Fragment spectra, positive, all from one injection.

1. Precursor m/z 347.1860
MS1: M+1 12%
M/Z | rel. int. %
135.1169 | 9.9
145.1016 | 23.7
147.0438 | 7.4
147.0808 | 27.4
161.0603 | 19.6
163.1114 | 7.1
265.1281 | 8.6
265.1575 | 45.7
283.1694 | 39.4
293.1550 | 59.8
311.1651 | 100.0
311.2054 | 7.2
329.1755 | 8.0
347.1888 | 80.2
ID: Mass differences fit 2 H2O to 311.1651, 3 H2O to 293.1550, CH2O2 + H2O to 283.1694. Fragments with one fitting formula: 145.1016 C11H13+, 135.1169 C10H15+. It comes off at 4.2 min. Energy setting: 30.

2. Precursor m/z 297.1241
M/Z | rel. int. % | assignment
69.0700 | 5.3 | C5H9+
81.0700 | 5.7 | C6H9+
83.0856 | 4.2 | C6H11+
95.0857 | 7.9 | C7H11+
109.1014 | 5.3 | 
135.1171 | 6.2 | 
153.1276 | 7.6 | 
183.1384 | 20.8 | 
217.0862 | 8.1 | C13H13O3+ loss of C4H4N2
251.2374 | 5.3 | 
269.1290 | 41.1 | C16H17N2O2+ loss of CO
279.2324 | 11.6 | 
282.1004 | 4.9 | C16H14N2O3+•
297.1239 | 100.0 | precursor
ID: Ion formula probably C17H17N2O3+. The spectrum may be mixed. It comes off at 1.1 min. Energy setting: 30.

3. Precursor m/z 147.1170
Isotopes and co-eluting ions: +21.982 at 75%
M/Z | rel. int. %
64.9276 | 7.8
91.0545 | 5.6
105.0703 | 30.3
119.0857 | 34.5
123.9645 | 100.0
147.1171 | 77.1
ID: Composition C11H15+; not identified further. It comes off at 4.9 min. Energy setting: 30.

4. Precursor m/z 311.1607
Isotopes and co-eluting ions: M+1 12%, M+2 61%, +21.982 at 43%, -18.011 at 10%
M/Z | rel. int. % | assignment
114.0552 | 9.8 | C5H8NO2+
116.0707 | 7.4 | C5H10NO2+
168.1022 | 100.0 | C9H14NO2+
196.0973 | 15.7 | C10H14NO3+
311.1616 | 23.2 | precursor
ID: Ion C15H23N2O5+, likely [M+H]+ of C15H22N2O5; structure open. Likely class: Carboxylic acids and derivatives. It comes off at 2.0 min. Energy setting: 30.

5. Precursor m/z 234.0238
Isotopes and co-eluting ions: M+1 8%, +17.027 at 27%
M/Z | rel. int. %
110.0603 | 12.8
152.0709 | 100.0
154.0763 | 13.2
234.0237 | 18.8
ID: No annotation. It comes off at 1.7 min. Energy setting: 30.

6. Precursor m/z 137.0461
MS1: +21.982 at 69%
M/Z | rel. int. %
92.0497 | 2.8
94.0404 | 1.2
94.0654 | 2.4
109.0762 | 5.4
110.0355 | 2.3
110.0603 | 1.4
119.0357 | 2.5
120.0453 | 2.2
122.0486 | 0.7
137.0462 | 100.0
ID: Ion C5H5N4O+, likely [M+H]+ of C5H4N4O; structure open. It comes off at 5.4 min. Energy setting: 30.

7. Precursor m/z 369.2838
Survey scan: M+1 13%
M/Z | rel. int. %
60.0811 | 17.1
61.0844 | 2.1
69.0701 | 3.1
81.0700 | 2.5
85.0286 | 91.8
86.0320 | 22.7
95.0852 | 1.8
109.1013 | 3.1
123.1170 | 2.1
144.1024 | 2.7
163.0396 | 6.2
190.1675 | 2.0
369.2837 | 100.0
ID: Composition C21H38NO4+; not identified further. Likely class: Fatty Acyls. What was isolated is the M+1 isotope of that ion. It comes off at 3.8 min. Energy setting: 30.

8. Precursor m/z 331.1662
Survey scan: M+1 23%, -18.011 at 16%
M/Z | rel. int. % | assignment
74.0602 | 4.1 | C3H8NO+
227.1187 | 2.7 | 
239.1183 | 4.5 | C15H15N2O+ loss of C3H8O3
240.1252 | 4.1 | 
257.1299 | 4.1 | C15H17N2O2+ loss of C3H6O2
271.1436 | 5.7 | 
283.1092 | 3.8 | 
284.1110 | 21.4 | 
298.1292 | 2.5 | 
299.1395 | 100.0 | C17H19N2O3+ loss of CH4O
300.1423 | 5.3 | 
301.1562 | 4.3 | C17H21N2O3+ loss of CH2O
313.1552 | 33.7 | C18H21N2O3+ loss of H2O
331.1667 | 10.4 | precursor
ID: Ion C18H23N2O4+, likely [M+H]+ of C18H22N2O4; structure open. It comes off at 1.6 min. Energy setting: 30.
Ranked candidates for C18H22N2O4 [M+H]+: CCC1=C(C)C(=Cc2[nH]c(C=O)c(CCC(=O)OC)c2C)NC1=O, p=6%; CCC1=C(C)C(=O)NC1=Cc1[nH]c(C=O)c(CCC(=O)OC)c1C, p=5%; C=CC1=C(C)C(=O)NC1=Cc1[nH]c(COC)c(CCC(=O)O)c1C, p=4%; none of these, p=85%

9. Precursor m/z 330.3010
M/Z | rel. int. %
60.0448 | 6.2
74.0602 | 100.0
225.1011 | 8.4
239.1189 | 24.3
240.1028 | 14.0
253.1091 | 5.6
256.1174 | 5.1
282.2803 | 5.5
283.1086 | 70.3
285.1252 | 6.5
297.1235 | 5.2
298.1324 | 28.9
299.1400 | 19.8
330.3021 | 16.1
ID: Composition C19H40NO3+; not identified further. Some main peaks are unassigned, so the spectrum may be mixed. The spectrum may be mixed. It comes off at 1.6 min. Energy setting: 30.

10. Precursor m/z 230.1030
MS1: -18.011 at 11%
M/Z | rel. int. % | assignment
81.0338 | 28.2 | C5H5O+
84.0449 | 2.7 | C4H6NO+
98.0603 | 3.2 | C5H8NO+
124.0872 | 3.1 | 
140.0712 | 4.3 | C7H10NO2+ loss of C3H6O3
148.0876 | 2.7 | 
152.0712 | 12.7 | C8H10NO2+ loss of C2H6O3
164.0707 | 2.3 | C9H10NO2+ loss of CH6O3
166.0870 | 5.1 | C9H12NO2+ loss of CH2O2 + H2O
182.0823 | 13.2 | C9H12NO3+ loss of CH4O2
185.0927 | 3.5 | 
194.0827 | 9.7 | C10H12NO3+ loss of 2 H2O
212.0926 | 20.7 | C10H14NO4+ loss of H2O
230.1032 | 100.0 | precursor
ID: Ion formula probably C10H16NO5+. It comes off at 2.4 min. Energy setting: 30.
Ranked candidates for C10H17NO6 [M+H-H2O]+: C=CC(=O)N(C)C1C(O)OC(CO)C(O)C1O, p=10%; CC(=O)N(C(C)=O)C1COC(CO)C(O)C1O (in silico), p=5%; none of these, p=85%

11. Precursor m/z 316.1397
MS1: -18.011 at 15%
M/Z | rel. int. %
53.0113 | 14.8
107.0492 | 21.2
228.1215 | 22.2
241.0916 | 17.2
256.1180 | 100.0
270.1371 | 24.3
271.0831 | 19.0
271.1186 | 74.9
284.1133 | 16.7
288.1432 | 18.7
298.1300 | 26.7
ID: Mass differences fit H2O to 298.1300, CH4O to 284.1133, CH3NO to 271.1186, C2H4O2 to 256.1180. Ranked ion formulas (unconfirmed): C14H22NO7+, score 0.95. If right, neutral C14H21NO7, [M+H]+. Assuming C14H22NO7+: peaks explained: 298.1300 C14H20NO6+, 284.1133 C13H18NO6+, 271.1186 C13H19O6+, 256.1180 C12H18NO5+, 107.0492 C7H7O+. It comes off at 1.9 min. Energy setting: 30.

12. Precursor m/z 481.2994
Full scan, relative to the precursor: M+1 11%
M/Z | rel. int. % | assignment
81.0702 | 35.6 | C6H9+
95.0853 | 21.0 | C7H11+
109.1014 | 32.7 | C8H13+
121.1015 | 24.4 | C9H13+
135.1173 | 13.5 | C10H15+
163.1488 | 22.7 | C12H19+
189.1631 | 20.7 | 
201.1653 | 13.9 | 
215.1798 | 54.3 | C16H23+
283.2433 | 13.8 | C21H31+
365.3223 | 14.2 | 
383.3313 | 100.0 | C27H43O+ loss of H2O4S
401.3432 | 98.4 | C27H45O2+ loss of SO3
463.2889 | 13.9 | C27H43O4S+ loss of H2O
ID: Ion formula probably C27H45O5S+. It comes off at 2.3 min. Energy setting: 30.

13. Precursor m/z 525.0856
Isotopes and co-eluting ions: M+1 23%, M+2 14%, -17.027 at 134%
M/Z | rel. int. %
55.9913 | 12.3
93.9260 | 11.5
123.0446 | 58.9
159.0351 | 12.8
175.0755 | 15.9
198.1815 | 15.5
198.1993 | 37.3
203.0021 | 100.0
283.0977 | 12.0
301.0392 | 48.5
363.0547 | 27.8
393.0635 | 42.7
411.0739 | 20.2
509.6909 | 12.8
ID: Fragments with one fitting formula: 123.0446 C7H7O2+. Ranked ion formulas (unconfirmed): C18H25N2O12S2+, score 0.19. It comes off at 1.4 min. Energy setting: 30.

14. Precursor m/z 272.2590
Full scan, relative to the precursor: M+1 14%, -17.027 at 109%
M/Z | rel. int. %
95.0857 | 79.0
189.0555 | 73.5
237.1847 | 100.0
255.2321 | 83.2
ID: Composition C16H34NO2+; not identified further. It comes off at 1.0 min. Energy setting: 30.

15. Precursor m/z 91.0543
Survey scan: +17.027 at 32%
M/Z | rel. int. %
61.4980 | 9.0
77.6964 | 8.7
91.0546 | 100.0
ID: Composition C7H7+; not identified further. May be an in-source fragment. It comes off at 3.9 min. Energy setting: 30.

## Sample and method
Organism: Homo sapiens
Mass spectrometer: Thermo Q Exactive Plus Orbitrap
Time: time point 10
Method: HILIC, positive mode
Material: jejunum lumen supernatant
Sample: factor: Time point 10
Data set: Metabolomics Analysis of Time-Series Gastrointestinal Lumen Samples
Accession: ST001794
